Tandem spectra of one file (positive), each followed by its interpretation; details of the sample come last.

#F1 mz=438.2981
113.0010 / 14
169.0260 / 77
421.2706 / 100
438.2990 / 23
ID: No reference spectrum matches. Candidate ion formulas, none certain: C21H45NO6P+ (score 0.23, explains 59%). tR 193 s.

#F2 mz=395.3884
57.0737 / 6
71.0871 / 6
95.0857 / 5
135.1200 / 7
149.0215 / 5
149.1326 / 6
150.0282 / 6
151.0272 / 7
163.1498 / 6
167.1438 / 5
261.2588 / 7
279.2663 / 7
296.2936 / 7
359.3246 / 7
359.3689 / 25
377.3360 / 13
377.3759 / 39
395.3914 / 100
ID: Ion formula probably C26H51O2+. This scan alone may not settle the call. tR 222 s.

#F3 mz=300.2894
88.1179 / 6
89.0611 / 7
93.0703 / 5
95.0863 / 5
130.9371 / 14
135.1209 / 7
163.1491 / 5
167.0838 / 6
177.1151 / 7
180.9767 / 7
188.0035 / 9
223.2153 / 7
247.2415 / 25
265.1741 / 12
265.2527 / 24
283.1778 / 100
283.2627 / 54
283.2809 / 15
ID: Ion formula probably C18H38NO2+. This scan alone may not settle the call. tR 202 s.

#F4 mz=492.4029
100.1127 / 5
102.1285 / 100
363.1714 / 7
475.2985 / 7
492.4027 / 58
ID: Ion formula probably C30H54NO4+. This scan alone may not settle the call. Confidence 0.80. tR 208 s.

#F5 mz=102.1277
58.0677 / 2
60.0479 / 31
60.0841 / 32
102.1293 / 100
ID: Ion formula probably C6H16N+. tR 202 s.

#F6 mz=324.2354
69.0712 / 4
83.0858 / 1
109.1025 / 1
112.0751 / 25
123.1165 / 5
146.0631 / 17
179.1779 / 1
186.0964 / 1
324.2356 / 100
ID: Ion formula probably C19H34NOS+. Confidence 0.51. tR 210 s.
Fragment ions: m/z 324.2356 C19H34NOS+ (precursor) | m/z 146.0631 C6H12NOS+ | m/z 123.1165 C9H15+ | m/z 112.0751 C6H10NO+ | m/z 83.0858 C6H11+

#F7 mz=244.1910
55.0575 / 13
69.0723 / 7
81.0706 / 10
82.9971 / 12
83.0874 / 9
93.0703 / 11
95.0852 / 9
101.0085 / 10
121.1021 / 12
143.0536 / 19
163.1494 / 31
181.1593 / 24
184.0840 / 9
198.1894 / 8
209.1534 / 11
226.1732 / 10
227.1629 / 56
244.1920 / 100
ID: Ion formula probably C13H26NO3+. This scan alone may not settle the call. tR 197 s.

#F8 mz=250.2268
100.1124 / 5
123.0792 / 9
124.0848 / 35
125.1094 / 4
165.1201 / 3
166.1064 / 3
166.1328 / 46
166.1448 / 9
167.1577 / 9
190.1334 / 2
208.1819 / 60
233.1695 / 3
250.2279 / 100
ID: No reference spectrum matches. Formula: undetermined. Precursor loses C3H6 to 208.1819. Low-mass fragments fit 100.1124 C6H14N+. tR 202 s.

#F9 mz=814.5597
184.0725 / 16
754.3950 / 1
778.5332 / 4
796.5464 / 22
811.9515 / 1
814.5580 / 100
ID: Ion formula probably C44H81NO10P+. Likely class: Glycerophospholipids. Confidence 0.83. tR 230 s.
Fragment ions: m/z 814.5580 C44H81NO10P+ (precursor) | m/z 796.5464 C44H79NO9P+ loss of H2O | m/z 184.0725 C5H15NO4P+

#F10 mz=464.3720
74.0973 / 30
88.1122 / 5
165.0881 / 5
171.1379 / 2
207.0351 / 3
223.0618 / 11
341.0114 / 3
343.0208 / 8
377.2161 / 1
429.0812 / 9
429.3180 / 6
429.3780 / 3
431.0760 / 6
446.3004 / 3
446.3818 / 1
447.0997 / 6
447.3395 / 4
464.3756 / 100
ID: Ion formula probably C28H50NO4+. tR 200 s.

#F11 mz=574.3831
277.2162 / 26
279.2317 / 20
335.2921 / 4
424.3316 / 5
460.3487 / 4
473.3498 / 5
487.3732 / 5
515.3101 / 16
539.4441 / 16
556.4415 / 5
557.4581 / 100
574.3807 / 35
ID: Composition C28H58NNaO7P+; not identified further. This scan alone may not settle the call. tR 207 s.

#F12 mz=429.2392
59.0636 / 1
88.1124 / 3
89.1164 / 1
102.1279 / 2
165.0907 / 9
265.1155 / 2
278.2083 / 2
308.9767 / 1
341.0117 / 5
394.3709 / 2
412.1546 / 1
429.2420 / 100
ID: Ion formula probably C24H38KO4+. Another ion of the same compound would help confirm this. tR 203 s.

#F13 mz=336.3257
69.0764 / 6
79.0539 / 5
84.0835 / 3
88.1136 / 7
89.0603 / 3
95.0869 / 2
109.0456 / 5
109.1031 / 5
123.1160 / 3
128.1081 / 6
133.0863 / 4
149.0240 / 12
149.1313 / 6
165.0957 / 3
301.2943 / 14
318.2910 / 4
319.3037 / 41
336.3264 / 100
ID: Composition C22H42NO+; not identified further. This scan alone may not settle the call. tR 231 s.

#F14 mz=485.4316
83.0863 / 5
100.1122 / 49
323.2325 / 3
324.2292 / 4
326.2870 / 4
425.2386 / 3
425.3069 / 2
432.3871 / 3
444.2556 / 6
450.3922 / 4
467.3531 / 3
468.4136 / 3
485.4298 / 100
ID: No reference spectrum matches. Candidate ion formulas, none certain: C28H57N2O4+ (score 0.15, explains 33%). Low-mass fragments fit 100.1122 C6H14N+, 83.0863 C6H11+. tR 199 s.

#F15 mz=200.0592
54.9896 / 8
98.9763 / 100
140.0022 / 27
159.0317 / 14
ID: Likely calcium adduct ion: CaC7H14NO3+. Confidence 0.58. tR 200 s.

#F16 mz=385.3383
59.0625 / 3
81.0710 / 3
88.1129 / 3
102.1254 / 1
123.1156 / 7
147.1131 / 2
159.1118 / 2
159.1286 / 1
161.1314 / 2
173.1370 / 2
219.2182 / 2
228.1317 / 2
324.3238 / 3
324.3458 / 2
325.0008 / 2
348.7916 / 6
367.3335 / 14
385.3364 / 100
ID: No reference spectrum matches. Formula: undetermined. Low-mass fragments fit 147.1131 C6H15N2O2+, 88.1129 C5H14N+, 81.0710 C6H9+. tR 225 s.

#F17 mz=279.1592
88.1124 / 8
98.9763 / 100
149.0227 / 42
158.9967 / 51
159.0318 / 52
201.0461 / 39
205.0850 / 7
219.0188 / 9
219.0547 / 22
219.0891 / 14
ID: Ion formula probably C16H23O4+. Possibly formed in the source. Some main peaks are unassigned, so the spectrum may be mixed. tR 205 s.

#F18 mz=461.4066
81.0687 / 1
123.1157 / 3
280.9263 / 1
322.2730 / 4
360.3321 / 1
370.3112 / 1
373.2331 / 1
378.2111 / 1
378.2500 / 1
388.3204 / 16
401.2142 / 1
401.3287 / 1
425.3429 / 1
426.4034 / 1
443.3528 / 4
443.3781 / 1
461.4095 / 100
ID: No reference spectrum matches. Candidate ion formulas, none certain: C29H53N2O2+ (score 0.53, explains 37%). If right, neutral C29H52N2O2, [M+H]+. Assuming C29H53N2O2+: peaks explained: 388.3204 C25H42NO2+, 322.2730 C20H36NO2+. tR 211 s.

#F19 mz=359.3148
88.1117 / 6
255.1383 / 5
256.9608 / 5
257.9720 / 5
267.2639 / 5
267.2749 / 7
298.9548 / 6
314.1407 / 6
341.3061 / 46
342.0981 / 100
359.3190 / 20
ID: Composition C21H43O4+; not identified further. tR 221 s.

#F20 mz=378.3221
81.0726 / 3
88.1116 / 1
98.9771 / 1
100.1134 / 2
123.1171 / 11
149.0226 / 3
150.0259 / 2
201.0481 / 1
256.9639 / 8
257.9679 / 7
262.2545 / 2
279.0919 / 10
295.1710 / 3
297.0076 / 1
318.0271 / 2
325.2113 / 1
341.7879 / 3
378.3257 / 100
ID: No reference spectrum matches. Formula: undetermined. Low-mass fragments fit 123.1171 C9H15+, 88.1116 C5H14N+. tR 208 s.

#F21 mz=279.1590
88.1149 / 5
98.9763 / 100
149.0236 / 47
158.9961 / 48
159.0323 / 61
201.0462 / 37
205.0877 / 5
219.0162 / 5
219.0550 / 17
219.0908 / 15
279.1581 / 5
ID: Ion formula probably C16H23O4+. Possibly formed in the source. Some main peaks are unassigned, so the spectrum may be mixed. tR 228 s.

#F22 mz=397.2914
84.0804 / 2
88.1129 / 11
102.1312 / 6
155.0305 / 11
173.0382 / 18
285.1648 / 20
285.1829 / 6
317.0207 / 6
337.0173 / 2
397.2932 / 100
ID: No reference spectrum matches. Formula: undetermined. Low-mass fragments fit 88.1129 C5H14N+, 84.0804 C5H10N+. tR 231 s.

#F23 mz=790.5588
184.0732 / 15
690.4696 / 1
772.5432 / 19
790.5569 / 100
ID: Ion formula probably C42H81NO10P+. tR 214 s.

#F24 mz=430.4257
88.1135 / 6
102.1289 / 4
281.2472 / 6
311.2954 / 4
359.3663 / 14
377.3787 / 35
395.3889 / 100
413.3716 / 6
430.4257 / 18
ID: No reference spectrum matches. Candidate ion formulas, none certain: C26H56NO3+ (score 0.51, explains 45%). If right, neutral C26H55NO3, [M+H]+. Assuming C26H56NO3+: main product ions: 395.3889 C26H51O2+, 377.3787 C26H49O+, 359.3663 C26H47+. Precursor loses H2O + NH3 to 395.3889. tR 222 s.

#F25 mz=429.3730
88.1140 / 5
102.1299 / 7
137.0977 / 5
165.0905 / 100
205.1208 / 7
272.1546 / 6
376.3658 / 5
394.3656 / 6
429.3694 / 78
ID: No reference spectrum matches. Candidate ion formulas, none certain: C29H49O2+ (score 0.24, explains 32%). tR 213 s.

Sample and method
Run type: pooled QC
Dataset: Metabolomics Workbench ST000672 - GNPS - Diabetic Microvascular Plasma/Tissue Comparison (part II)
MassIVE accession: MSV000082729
